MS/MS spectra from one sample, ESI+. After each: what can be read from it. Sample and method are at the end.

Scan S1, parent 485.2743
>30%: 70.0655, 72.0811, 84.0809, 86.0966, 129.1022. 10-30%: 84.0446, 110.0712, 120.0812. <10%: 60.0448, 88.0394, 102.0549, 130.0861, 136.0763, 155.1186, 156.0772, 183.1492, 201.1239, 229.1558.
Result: Low-mass fragments fit 155.1186 C8H15N2O+, 120.0812 C8H10N+, 110.0712 C5H8N3+, 102.0549 C4H8NO2+, 88.0394 C3H6NO2+, 86.0966 C5H12N+, 84.0809 C5H10N+, 84.0446 C4H6NO+, 72.0811 C4H10N+, 70.0655 C4H8N+. Possible markers: 120.0812 (phenylalanine immonium), 110.0712 (histidine immonium), 86.0966 (leucine or isoleucine immonium). No formula scored well. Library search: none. Retention 172 s.

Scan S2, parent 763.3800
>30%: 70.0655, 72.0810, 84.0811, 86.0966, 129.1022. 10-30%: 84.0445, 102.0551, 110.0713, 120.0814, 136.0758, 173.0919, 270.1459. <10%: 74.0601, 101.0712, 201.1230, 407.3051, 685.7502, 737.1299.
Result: Low-mass fragments fit 173.0919 C7H13N2O3+, 136.0758 C8H10NO+, 129.1022 C6H13N2O+, 120.0814 C8H10N+, 110.0713 C5H8N3+, 102.0551 C4H8NO2+, 101.0712 C4H9N2O+, 86.0966 C5H12N+, 84.0811 C5H10N+, 84.0445 C4H6NO+, 74.0601 C3H8NO+, 72.0810 C4H10N+, 70.0655 C4H8N+. Possible markers: 110.0713 (histidine immonium), 86.0966 (leucine or isoleucine immonium), 84.0811 (lysine or pipecolate immonium). No formula scored well. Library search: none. Retention 213 s.

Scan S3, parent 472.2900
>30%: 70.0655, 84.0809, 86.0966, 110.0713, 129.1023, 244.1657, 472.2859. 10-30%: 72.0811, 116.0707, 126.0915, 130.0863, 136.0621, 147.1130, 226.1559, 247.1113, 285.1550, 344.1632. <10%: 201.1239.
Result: Low-mass fragments fit 147.1130 C6H15N2O2+, 130.0863 C6H12NO2+, 129.1023 C6H13N2O+, 126.0915 C7H12NO+, 116.0707 C5H10NO2+, 110.0713 C5H8N3+, 86.0966 C5H12N+, 84.0809 C5H10N+, 72.0811 C4H10N+, 70.0655 C4H8N+. Possible markers: 110.0713 (histidine immonium), 86.0966 (leucine or isoleucine immonium), 84.0809 (lysine or pipecolate immonium). No formula scored well. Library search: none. Retention 28 s.

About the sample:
Organism: Mus musculus
Instrument: Q Exactive
Method: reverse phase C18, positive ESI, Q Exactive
Extract: methanol-water (1:1)
Material: duodenum
Data set: ABX 3D Mouse Plates 1-16
Keywords: 3DMouse
